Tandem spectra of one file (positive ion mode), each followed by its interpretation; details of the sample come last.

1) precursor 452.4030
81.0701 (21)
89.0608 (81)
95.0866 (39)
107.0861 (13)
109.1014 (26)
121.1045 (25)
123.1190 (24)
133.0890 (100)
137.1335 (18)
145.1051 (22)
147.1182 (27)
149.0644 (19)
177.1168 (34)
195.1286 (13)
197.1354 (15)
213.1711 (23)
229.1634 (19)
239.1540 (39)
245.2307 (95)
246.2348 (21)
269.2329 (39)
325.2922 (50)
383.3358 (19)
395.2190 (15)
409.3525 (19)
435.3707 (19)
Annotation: Fragments with one fitting formula: 137.1335 C10H17+, 107.0861 C8H11+, 95.0866 C7H11+, 89.0608 C4H9O2+. Observed at 7.9 min.

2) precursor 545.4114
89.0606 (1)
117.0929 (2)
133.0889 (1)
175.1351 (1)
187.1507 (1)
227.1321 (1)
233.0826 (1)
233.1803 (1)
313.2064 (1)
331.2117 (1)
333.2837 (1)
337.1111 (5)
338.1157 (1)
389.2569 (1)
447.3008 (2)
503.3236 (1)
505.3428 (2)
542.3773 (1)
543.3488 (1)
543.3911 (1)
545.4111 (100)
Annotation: Fragments with one fitting formula: 117.0929 C6H13O2+, 89.0606 C4H9O2+. Observed at 8.0 min.

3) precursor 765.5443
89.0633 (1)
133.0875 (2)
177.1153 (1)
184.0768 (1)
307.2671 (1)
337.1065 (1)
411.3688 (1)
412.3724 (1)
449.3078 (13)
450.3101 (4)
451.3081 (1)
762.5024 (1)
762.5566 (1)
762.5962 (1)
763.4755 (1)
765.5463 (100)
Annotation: Ion formula probably C42H79NaO8P+. This ion alone may not settle the call. Observed at 8.0 min.

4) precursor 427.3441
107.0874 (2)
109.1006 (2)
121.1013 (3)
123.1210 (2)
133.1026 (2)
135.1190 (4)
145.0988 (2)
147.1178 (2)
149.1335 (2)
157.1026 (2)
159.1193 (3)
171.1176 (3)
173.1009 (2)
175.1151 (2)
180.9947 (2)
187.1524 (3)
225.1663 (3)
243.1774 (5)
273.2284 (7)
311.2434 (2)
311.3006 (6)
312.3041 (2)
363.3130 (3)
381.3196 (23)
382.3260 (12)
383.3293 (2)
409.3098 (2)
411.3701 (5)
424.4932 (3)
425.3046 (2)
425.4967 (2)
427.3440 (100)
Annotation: Fragments with one fitting formula: 149.1335 C11H17+, 107.0874 C8H11+. Observed at 8.0 min.

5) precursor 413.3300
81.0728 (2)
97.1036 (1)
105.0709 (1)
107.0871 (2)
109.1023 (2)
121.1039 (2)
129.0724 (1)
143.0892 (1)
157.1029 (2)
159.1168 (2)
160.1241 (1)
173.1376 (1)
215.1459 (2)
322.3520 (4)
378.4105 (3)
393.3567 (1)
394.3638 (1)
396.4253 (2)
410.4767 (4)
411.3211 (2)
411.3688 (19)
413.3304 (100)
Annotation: Fragments with one fitting formula: 109.1023 C8H13+, 107.0871 C8H11+. Observed at 8.0 min.

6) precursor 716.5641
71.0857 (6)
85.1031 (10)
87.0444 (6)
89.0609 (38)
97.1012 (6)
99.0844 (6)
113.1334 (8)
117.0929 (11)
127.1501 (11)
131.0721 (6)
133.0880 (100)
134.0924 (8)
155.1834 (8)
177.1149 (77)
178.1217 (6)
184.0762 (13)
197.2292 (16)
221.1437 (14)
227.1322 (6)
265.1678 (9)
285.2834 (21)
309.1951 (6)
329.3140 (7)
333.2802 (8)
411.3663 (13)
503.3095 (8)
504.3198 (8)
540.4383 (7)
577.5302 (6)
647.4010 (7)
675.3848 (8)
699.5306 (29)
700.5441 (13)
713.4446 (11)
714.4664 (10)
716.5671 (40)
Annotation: Formula candidates: C40H78NO9+, score 0.22. Fragments with one fitting formula: 127.1501 C9H19+, 117.0929 C6H13O2+, 113.1334 C8H17+, 97.1012 C7H13+, 89.0609 C4H9O2+, 87.0444 C4H7O2+, 85.1031 C6H13+, 71.0857 C5H11+. Observed at 8.0 min.

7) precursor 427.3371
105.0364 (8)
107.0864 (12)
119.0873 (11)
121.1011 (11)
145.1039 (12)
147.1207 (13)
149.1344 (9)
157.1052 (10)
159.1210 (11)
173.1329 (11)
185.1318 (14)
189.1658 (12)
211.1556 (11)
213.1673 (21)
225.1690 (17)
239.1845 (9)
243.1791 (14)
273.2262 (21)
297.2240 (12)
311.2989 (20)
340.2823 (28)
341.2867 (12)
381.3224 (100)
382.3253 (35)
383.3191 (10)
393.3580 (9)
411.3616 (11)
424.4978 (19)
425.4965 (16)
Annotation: Fragments with one fitting formula: 149.1344 C11H17+, 107.0864 C8H11+. Observed at 8.0 min.

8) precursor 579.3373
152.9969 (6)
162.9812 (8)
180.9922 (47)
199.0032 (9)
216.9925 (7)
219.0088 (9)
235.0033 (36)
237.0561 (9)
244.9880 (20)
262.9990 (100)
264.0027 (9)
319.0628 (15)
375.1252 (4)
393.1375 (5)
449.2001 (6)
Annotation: Ion formula probably C28H52O10P+. A better scan would help confirm this. Observed at 8.3 min.

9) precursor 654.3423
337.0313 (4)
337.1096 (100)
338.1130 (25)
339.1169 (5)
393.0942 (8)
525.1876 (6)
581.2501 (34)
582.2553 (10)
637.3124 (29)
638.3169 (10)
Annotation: Formula candidates: C40H48NO7+, score 0.20; C33H52NO12+, score 0.09. Mass differences fit NH3 to 637.3124. Observed at 8.3 min.

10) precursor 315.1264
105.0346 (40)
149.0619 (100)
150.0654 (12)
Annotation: Ion formula probably C18H19O5+. Some main peaks are unassigned, so the spectrum may be mixed. Observed at 8.3 min.

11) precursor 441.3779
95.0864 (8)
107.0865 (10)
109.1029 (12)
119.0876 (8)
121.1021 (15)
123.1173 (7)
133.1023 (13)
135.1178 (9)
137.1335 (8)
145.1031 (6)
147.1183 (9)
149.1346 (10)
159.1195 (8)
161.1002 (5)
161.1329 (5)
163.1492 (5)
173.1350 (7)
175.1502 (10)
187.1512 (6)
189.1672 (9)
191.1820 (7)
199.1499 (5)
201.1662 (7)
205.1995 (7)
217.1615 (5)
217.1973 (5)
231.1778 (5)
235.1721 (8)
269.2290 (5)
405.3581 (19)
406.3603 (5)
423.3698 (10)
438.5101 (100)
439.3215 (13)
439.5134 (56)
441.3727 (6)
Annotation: Ion formula C30H49O2+; adduct and structure open. A better scan would help confirm this. Some main peaks are unassigned, so the spectrum may be mixed. Observed at 8.4 min.

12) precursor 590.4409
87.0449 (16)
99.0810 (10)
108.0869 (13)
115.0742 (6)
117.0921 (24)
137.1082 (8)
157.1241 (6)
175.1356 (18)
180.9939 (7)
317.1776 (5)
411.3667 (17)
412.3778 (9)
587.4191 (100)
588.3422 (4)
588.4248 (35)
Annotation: Fragments with one fitting formula: 157.1241 C9H17O2+, 137.1082 C8H13N2+, 87.0449 C4H7O2+. Observed at 8.4 min.

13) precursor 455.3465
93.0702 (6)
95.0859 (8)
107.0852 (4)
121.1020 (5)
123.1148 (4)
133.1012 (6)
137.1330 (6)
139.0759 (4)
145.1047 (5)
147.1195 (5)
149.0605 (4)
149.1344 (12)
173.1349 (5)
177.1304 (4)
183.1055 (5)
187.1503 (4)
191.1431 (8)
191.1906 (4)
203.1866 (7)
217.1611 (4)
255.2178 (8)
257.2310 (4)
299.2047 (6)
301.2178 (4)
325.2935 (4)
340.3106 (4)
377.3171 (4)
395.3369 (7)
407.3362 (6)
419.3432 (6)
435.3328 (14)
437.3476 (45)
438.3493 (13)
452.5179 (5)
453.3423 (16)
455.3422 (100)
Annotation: Fragments with one fitting formula: 149.1344 C11H17+, 137.1330 C10H17+, 121.1020 C9H13+. Observed at 8.5 min.

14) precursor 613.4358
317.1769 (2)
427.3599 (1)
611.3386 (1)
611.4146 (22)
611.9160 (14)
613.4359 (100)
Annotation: Ion formula probably C32H62NaO9+. This ion alone may not settle the call. Observed at 8.5 min.

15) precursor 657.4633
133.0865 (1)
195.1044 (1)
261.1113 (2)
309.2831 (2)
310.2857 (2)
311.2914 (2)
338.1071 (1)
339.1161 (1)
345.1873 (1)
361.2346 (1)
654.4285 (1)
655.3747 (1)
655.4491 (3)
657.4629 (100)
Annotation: Ion formula probably C34H66NaO10+. A better scan would help confirm this. Observed at 8.5 min.

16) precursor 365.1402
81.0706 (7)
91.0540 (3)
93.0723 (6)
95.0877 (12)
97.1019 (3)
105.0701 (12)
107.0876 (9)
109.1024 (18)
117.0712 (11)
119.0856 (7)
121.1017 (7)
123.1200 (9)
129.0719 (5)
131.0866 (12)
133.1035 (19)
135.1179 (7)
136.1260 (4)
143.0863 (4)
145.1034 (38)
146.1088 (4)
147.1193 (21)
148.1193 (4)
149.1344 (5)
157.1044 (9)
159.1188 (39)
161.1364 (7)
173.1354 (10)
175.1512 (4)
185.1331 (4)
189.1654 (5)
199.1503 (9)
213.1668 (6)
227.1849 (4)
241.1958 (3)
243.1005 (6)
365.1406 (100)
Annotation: Ion formula probably C20H22NaO5+. A better scan would help confirm this. Observed at 8.8 min.

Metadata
Organism or sample type: Homo sapiens
MS platform: maXis
Preparation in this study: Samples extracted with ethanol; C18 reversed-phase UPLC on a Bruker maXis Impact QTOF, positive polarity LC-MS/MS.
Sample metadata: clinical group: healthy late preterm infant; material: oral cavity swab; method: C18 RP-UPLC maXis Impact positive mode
